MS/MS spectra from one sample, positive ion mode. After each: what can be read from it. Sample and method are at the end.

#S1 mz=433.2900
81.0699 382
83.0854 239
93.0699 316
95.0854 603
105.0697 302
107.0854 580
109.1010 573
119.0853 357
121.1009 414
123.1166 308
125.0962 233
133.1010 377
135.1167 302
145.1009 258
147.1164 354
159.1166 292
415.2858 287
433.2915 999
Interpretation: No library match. Tentative formulas, best first: C21H41N2O7+ (95% of fragment height). If C21H41N2O7+: assigned ions: 147.1164 C11H15+, 135.1167 C10H15+, 125.0962 C8H13O+, 123.1166 C9H15+, 119.0853 C9H11+, 109.1010 C8H13+, 107.0854 C8H11+, 105.0697 C8H9+, 95.0854 C7H11+, 93.0699 C7H9+, 83.0854 C6H11+, 81.0699 C6H9+. Retention time: 10.2 min.

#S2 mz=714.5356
81.0699 128 C6H9+
87.0437 39
89.0595 39
95.0853 53 C7H11+
97.0647 102 C6H9O+
99.0802 375 C6H11O+
101.0596 42 C5H9O2+
101.0960 117 C6H13O+
109.1008 44 C8H13+
115.0751 376 C6H11O2+
117.0907 175 C6H13O2+
157.1221 999 C9H17O2+
159.1377 39
175.1326 70 C9H19O3+
184.0727 60
215.1627 98
233.1741 45 C12H25O4+
447.3456 52
Interpretation: Best ion formula, uncertain: C36H76NO12+. Estimated probability 0.69. Retention time: 10.7 min.
Candidates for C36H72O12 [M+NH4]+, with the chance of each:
  C=CCOCC(C)OCC(C)OCC(C)OCC(C)OCC(C)OCC(C)OCC(C)OCC(C)OCC(C)OCC(C)OCC(C)O (in silico): 0.17
  none of these: 0.83

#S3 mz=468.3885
81.0698 89 C6H9+
89.0596 143
91.0752 88 C4H11O2+
95.0853 108 C7H11+
107.0853 83 C8H11+
109.1010 161 C8H13+
121.1010 94
143.1063 92 C8H15O2+
145.1220 999 C8H17O2+
147.1165 86 C11H15+
149.0231 114
163.1328 229 C8H19O3+
217.1792 183 C12H25O3+
235.1897 137 C12H27O4+
289.2371 86
415.3275 88
447.3463 112
451.3602 118
Interpretation: C24H54NO7+; most likely C24H50O7 as [M+NH4]+. No structure assigned. Estimated probability 0.82. Retention time: 10.4 min.
Candidates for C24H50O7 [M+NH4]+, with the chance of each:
  OCCCCOCCCCOCCCCOCCCCOCCCCOCCCCO: 0.28
  none of these: 0.72

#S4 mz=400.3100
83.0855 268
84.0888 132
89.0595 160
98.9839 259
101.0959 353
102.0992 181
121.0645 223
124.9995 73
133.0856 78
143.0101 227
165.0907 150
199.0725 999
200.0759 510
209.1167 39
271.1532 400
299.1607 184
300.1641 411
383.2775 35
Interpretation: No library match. No formula scored well. Fragments with one fitting formula: 165.0907 C10H13O2+, 121.0645 C8H9O+, 101.0959 C6H13O+, 89.0595 C4H9O2+, 83.0855 C6H11+. Possible markers: 89.0595 (polyethylene glycol unit). Retention time: 10.4 min.

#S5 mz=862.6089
85.0647 11
99.0803 13
100.0756 12
101.0960 15
103.0752 130 C5H11O2+
115.0752 42 C6H11O2+
117.0908 167 C6H13O2+
131.0701 999 C6H11O3+
175.1326 69 C9H19O3+
189.1117 51 C9H17O4+
233.1739 18
247.1532 15
305.1961 10
447.3469 27
Interpretation: Best ion formula, uncertain: C42H88NO16+. Estimated probability 0.57. Retention time: 10.2 min.
Candidates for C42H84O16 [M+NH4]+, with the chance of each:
  CC(O)COC(C)COC(C)COC(C)COC(C)COC(C)COC(C)COC(C)COC(C)COC(C)COC(C)COC(C)COC(C)COC(C)C(=O)O (in silico): 0.08
  CC(O)COC(C)COC(C)COC(C)COC(C)COC(C)COC(C)COC(C)COC(C)COC(C)COC(C)COC(C)COC(C)COCCC(=O)O: 0.05
  none of these: 0.87

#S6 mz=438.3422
81.0699 208 C6H9+
85.1011 878 C6H13+
87.0440 214 C4H7O2+
89.0596 999 C4H9O2+
95.0853 291 C7H11+
103.0387 222 C4H7O3+
107.0853 198 C8H11+
109.1010 225 C8H13+
121.1009 178
123.1165 166 C9H15+
125.0958 165 C8H13O+
133.0857 814
135.1165 176 C10H15+
149.0230 420
161.1322 161 C12H17+
239.1483 630 C10H23O6+
420.3089 318
421.3520 559
Interpretation: C22H48NO7+; most likely C22H44O7 as [M+NH4]+. No structure assigned. This scan alone may not settle the call. Estimated probability 0.87. Retention time: 10.8 min.
Candidates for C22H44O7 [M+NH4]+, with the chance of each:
  3,6,9,12,15-Pentaoxaheptacosanoicacid, CCCCCCCCCCCCOCCOCCOCCOCCOCC(=O)O: 0.25
  none of these: 0.75

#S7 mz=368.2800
81.0699 473 C6H9+
93.0698 298 C7H9+
95.0854 744 C7H11+
107.0854 437 C8H11+
109.1011 634 C8H13+
119.0853 302 C9H11+
121.1009 461
123.1166 581 C9H15+
135.1167 364 C10H15+
149.1324 447 C11H17+
201.1632 288 C15H21+
301.2146 461
315.2674 393
326.2481 386
333.2410 815 C21H33O3+ (loss of H2O + NH3)
333.2778 999
350.2121 395
351.2540 320
Interpretation: Best ion formula, uncertain: C21H38NO4+. Estimated probability 0.80. Retention time: 10.8 min.

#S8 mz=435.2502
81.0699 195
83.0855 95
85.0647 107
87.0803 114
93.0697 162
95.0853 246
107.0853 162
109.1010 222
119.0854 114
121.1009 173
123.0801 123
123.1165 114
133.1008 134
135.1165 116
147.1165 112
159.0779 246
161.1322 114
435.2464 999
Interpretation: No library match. Tentative formulas, best first: C26H36NaO4+ (100% of fragment height). Fragments with one fitting formula: 161.1322 C12H17+, 147.1165 C11H15+, 135.1165 C10H15+, 123.1165 C9H15+, 123.0801 C8H11O+, 119.0854 C9H11+, 109.1010 C8H13+, 107.0853 C8H11+, 95.0853 C7H11+, 93.0697 C7H9+, 87.0803 C5H11O+, 85.0647 C5H9O+, 83.0855 C6H11+, 81.0699 C6H9+. Retention time: 10.7 min.

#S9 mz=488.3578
87.0439 78 C4H7O2+
89.0596 999
93.0697 89 C7H9+
121.0645 590 C8H9O+
133.0856 752
147.0801 169 C10H11O+
149.0959 65 C10H13O+
165.0907 534 C10H13O2+
177.1119 221
209.1167 196 C12H17O3+
219.1740 76 C15H23O+ from *COc1ccc(C(C)(C)CC(C)(C)C)cc1
233.1895 299 C16H25O+ from *CCOc1ccc(C(C)(C)CC(C)(C)C)cc1
271.1529 62 C14H23O5+
277.2153 479
315.1795 52 C16H27O6+
321.2418 57
359.2058 802 C18H31O7+ from *c1ccc(OCCOCCOCCOCCOCCOCCO)cc1
471.3307 462 C26H47O7+ (loss of NH3)
Interpretation: Likely CC(C)(C)CC(C)(C)c1ccc(OCCOCCOCCOCCOCCOCCO)cc1 (C26H46O7, [M+NH4]+). Class: Benzene and substituted derivatives. Estimated probability 0.77. Retention time: 10.4 min.
Candidates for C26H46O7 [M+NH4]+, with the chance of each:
  CC(C)(C)CC(C)(C)c1ccc(OCCOCCOCCOCCOCCOCCO)cc1: 0.77
  none of these: 0.23

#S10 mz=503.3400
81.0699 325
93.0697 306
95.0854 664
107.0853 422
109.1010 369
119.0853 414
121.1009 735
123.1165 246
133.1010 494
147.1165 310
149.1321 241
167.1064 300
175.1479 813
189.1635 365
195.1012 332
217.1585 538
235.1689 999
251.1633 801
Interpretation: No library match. Tentative formulas, best first: C27H51O6S+ (100% of fragment height). Fragments with one fitting formula: 167.1064 C10H15O2+, 149.1321 C11H17+, 147.1165 C11H15+, 123.1165 C9H15+, 119.0853 C9H11+, 109.1010 C8H13+, 107.0853 C8H11+, 95.0854 C7H11+, 93.0697 C7H9+, 81.0699 C6H9+. Retention time: 10.5 min.

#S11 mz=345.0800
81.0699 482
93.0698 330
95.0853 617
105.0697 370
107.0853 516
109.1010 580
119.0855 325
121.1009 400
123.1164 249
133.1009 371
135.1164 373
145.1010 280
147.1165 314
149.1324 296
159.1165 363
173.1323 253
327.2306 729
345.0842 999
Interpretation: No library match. No formula scored well. Fragments with one fitting formula: 135.1164 C10H15+, 123.1164 C9H15+, 119.0855 C9H11+, 109.1010 C8H13+, 107.0853 C8H11+, 105.0697 C8H9+, 95.0853 C7H11+, 93.0698 C7H9+, 81.0699 C6H9+. Retention time: 10.7 min.

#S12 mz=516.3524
85.1011 127 C6H13+
87.0440 455 C4H7O2+
89.0596 228
103.0388 999 C4H7O3+
104.1068 122
109.1010 121 C8H13+
121.0646 380 C8H9O+
131.0700 305 C6H11O3+
133.0856 207
135.0801 315 C9H11O+
147.0650 121 C6H11O4+
149.0959 184 C10H13O+
165.0907 241 C10H13O2+
179.1064 204 C11H15O2+
221.1163 121 C13H17O3+
241.1428 286 C13H21O4+
291.2315 199 C19H31O2+
373.1844 216 C18H29O8+
Interpretation: [M+NH4]+ of C27H46O8; a weak lead is CCCCCCCCCc1ccc(OCCOCCOCCOCCOCCOCC(=O)O)cc1 or something close to it. Estimated probability 0.52. Retention time: 10.7 min.
Candidates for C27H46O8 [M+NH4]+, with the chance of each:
  CCCCCCCCCc1ccc(OCCOCCOCCOCCOCCOCC(=O)O)cc1: 0.42
  CCC(C)CCC(CC)c1ccc(OCCOCCOCCOCCOCCOCC(=O)O)cc1: 0.08
  none of these: 0.50

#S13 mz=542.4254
81.0699 81 C6H9+
83.0856 64 C6H11+
85.1012 97 C6H13+
89.0595 90 C4H9O2+
95.0854 78 C7H11+
99.0802 67 C6H11O+
101.0960 138 C6H13O+
103.0388 263 C4H7O3+
107.0854 77 C8H11+
109.1012 79 C8H13+
115.0751 115 C6H11O2+
117.0908 999 C6H13O2+
121.1008 71
133.0858 78
159.1377 64 C9H19O2+
175.1328 371 C9H19O3+
233.1739 133 C12H25O4+
447.3481 68
Interpretation: C27H60NO9+; most likely C27H56O9 as [M+NH4]+. No structure assigned. Estimated probability 0.82. Retention time: 10.1 min.

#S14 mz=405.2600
81.0699 39 C6H9+
85.0648 23 C5H9O+
93.0699 27 C7H9+
95.0853 54 C7H11+
107.0854 34 C8H11+
109.1011 102 C8H13+
119.0853 25 C9H11+
121.1008 33
123.1165 26 C9H15+
127.1115 81 C8H15O+
133.1011 25
135.1166 24 C10H15+
147.1167 25 C11H15+
149.0231 370 C8H5O3+
159.1164 21
167.0335 38 C8H7O4+
370.2467 26
405.2594 999 precursor
Interpretation: C22H38NaO5+; most likely C22H38O5 as [M+Na]+. No structure assigned. This scan alone may not settle the call. Estimated probability 0.88. Retention time: 10.4 min.

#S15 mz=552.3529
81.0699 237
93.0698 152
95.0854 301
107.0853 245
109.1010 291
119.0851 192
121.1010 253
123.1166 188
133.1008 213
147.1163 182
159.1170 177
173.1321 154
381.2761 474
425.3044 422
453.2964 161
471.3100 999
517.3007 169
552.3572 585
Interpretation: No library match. No formula scored well. Fragments with one fitting formula: 173.1321 C13H17+, 147.1163 C11H15+, 123.1166 C9H15+, 119.0851 C9H11+, 109.1010 C8H13+, 107.0853 C8H11+, 95.0854 C7H11+, 93.0698 C7H9+, 81.0699 C6H9+. Retention time: 10.2 min.

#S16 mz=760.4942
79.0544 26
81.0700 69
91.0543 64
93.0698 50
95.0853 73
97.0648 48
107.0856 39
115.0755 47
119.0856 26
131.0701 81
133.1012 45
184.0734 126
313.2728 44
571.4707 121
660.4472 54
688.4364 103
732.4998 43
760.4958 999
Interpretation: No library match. No formula scored well. Mass differences fit CO to 732.4998. Fragments with one fitting formula: 131.0701 C6H11O3+, 119.0856 C9H11+, 115.0755 C6H11O2+, 107.0856 C8H11+, 97.0648 C6H9O+, 95.0853 C7H11+, 93.0698 C7H9+, 91.0543 C7H7+, 81.0700 C6H9+, 79.0544 C6H7+. Possible markers: 91.0543 (benzyl or tropylium). Retention time: 10.1 min.

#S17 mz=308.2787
81.0700 12
83.0855 21
85.1011 230 C6H13+
89.0596 999
95.0855 17
99.1167 18
107.0701 64 C4H11O3+
107.0853 12
109.1010 20
130.0860 19
133.0857 254
141.1635 13
151.0963 979 C6H15O4+
229.2145 14
290.2177 27
290.2499 14
291.1957 14
291.2525 145 C16H35O4+ (loss of NH3)
Interpretation: [M+NH4]+ of C16H34O4; a weak lead is 2-[2-(2-decoxyethoxy)ethoxy]ethanol, CCCCCCCCCCOCCOCCOCCO or something close to it. Class: Organooxygen compounds. Estimated probability 0.56. Retention time: 10.3 min.
Candidates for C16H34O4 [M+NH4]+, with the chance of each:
  2-[2-(2-decoxyethoxy)ethoxy]ethanol, CCCCCCCCCCOCCOCCOCCO: 0.56
  2-[2-[2-(8-methylnonoxy)ethoxy]ethoxy]ethanol, CC(C)CCCCCCCOCCOCCOCCO: 0.11
  none of these: 0.33

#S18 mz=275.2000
81.0699 200 C6H9+
95.0854 280 C7H11+
107.0854 230 C8H11+
109.1011 338 C8H13+
119.0853 265 C9H11+
121.1010 378
133.1009 221
135.0803 309 C9H11O+
145.1009 205
147.1167 223 C11H15+
159.1167 269
173.1320 202 C13H17+
215.1429 190 C15H19O+ (loss of C3H8O)
229.1946 267 C17H25+ (loss of CH2O2)
231.2104 280 C17H27+ (loss of CO2)
257.1532 566
257.1893 404 C18H25O+ (loss of H2O)
275.1995 999 precursor
Interpretation: The ion is C18H27O2+. Estimated probability 1.00. Retention time: 10.1 min.

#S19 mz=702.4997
81.0700 46 C6H9+
87.0440 999 C4H7O2+
95.0853 56 C7H11+
99.0803 56 C6H11O+
101.0960 52 C6H13O+
103.0752 113 C5H11O2+
107.0854 42 C8H11+
115.0752 172 C6H11O2+
117.0908 854 C6H13O2+
131.0701 683 C6H11O3+
131.1065 40 C7H15O2+
145.0857 160
175.1326 311 C9H19O3+
184.0730 51
189.1121 42 C9H17O4+
203.1271 40 C10H19O4+
233.1747 102 C12H25O4+
447.3409 64
Interpretation: Best ion formula, uncertain: C34H72NO13+. This scan alone may not settle the call. Estimated probability 0.74. Retention time: 10.1 min.

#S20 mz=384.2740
85.1011 388 C6H13+
87.0440 135 C4H7O2+
95.0853 119 C7H11+
103.0387 437 C4H7O3+
105.0697 149 C8H9+
109.1010 113 C8H13+
121.0646 183 C8H9O+
121.1009 154
133.0645 446 C9H9O+
135.0801 248 C9H11O+
139.0751 98 C8H11O2+
149.0595 143 C9H9O2+
149.0959 829 C10H13O+
177.0907 999 C11H13O2+
223.0959 134
241.1065 474 C12H17O5+
343.2249 96
349.2729 101
Interpretation: C21H38NO5+; most likely C21H34O5 as [M+NH4]+. No structure assigned. Estimated probability 0.79. Retention time: 10.7 min.

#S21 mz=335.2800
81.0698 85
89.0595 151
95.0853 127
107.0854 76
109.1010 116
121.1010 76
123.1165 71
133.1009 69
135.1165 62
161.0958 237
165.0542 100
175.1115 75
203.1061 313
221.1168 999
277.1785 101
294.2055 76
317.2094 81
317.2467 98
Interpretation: Best ion formula, uncertain: C18H39O5+. This scan alone may not settle the call. Some main peaks are unassigned, so the spectrum may be mixed. Retention time: 10.3 min.

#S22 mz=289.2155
81.0699 408 C6H9+
95.0854 525 C7H11+
107.0854 436 C8H11+
109.1010 402 C8H13+
119.0853 364 C9H11+
121.1010 378
133.1010 397
135.1165 375 C10H15+
145.1009 320
147.1167 299 C11H15+
159.1166 442
173.1323 336 C13H17+
187.1476 284 C14H19+
201.1633 382 C15H21+ (loss of C4H8O2)
229.1587 320 C16H21O+ (loss of C3H8O)
271.1686 731
271.2049 459 C19H27O+ (loss of H2O)
289.2152 999 precursor
Interpretation: The ion is C19H29O2+. Estimated probability 1.00. Retention time: 10.3 min.

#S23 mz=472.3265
85.1011 278 C6H13+
87.0440 711 C4H7O2+
89.0596 251
103.0388 999 C4H7O3+
109.0646 143 C7H9O+
121.0645 499 C8H9O+
131.0701 226 C6H11O3+
135.0801 454 C9H11O+
149.0959 225 C10H13O+
165.0908 284 C10H13O2+
177.0907 261 C11H13O2+
179.1062 187 C11H15O2+
197.1168 676 C11H17O3+
209.1167 168 C12H17O3+
265.1426 256
283.1531 142 C15H23O5+
291.2310 104 C19H31O2+
329.1587 458 C16H25O7+
Interpretation: [M+NH4]+ of C25H42O7; a weak lead is CCCCCCCCCc1ccc(OCCOCCOCCOCCOCC(=O)O)cc1 or something close to it. Estimated probability 0.52. Retention time: 10.6 min.
Candidates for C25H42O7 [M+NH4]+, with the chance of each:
  CCCCCCCCCc1ccc(OCCOCCOCCOCCOCC(=O)O)cc1: 0.21
  CCC(C)CCC(CC)c1ccc(OCCOCCOCCOCCOCC(=O)O)cc1: 0.09
  CCCCCCC(C)(C)c1ccc(OCCOCCOCCOCCOCC(=O)O)cc1 (in silico): 0.05
  none of these: 0.65

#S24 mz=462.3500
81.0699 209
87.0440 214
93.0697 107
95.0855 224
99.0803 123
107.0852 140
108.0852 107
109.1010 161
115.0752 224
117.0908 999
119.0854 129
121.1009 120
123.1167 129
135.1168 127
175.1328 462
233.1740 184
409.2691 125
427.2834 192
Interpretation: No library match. No formula scored well. Fragments with one fitting formula: 135.1168 C10H15+, 123.1167 C9H15+, 119.0854 C9H11+, 117.0908 C6H13O2+, 115.0752 C6H11O2+, 109.1010 C8H13+, 107.0852 C8H11+, 99.0803 C6H11O+, 95.0855 C7H11+, 93.0697 C7H9+, 87.0440 C4H7O2+, 81.0699 C6H9+. Retention time: 10.5 min.

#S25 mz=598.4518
81.0699 211 C6H9+
95.0853 128 C7H11+
97.0647 117 C6H9O+
99.0802 346 C6H11O+
101.0595 120 C5H9O2+
101.0959 147 C6H13O+
107.0852 91 C8H11+
109.1010 113 C8H13+
112.1119 120
115.0751 346 C6H11O2+
117.0907 218 C6H13O2+
119.0852 88 C9H11+
121.1010 88
133.1009 79
157.1220 999 C9H17O2+
175.1325 87 C9H19O3+
215.1640 74 C12H23O3+
262.2159 78 C17H28NO+
Interpretation: C30H64NO10+; most likely C30H60O10 as [M+NH4]+. No structure assigned. Estimated probability 0.81. Retention time: 10.3 min.
Candidates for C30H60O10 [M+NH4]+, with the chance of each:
  C=CCOCC(C)OCC(C)OCC(C)OCC(C)OCC(C)OCC(C)OCC(C)OCC(C)OCC(C)O (in silico): 0.09
  1,5,9,13,17,21,25,29,33,37-decaoxacyclotetracontane, C1COCCCOCCCOCCCOCCCOCCCOCCCOCCCOCCCOCCCOC1: 0.05
  C=CCOC(C)COC(C)COC(C)COC(C)COC(C)COC(C)COC(C)COC(C)COC(C)CO (in silico): 0.03
  none of these: 0.83
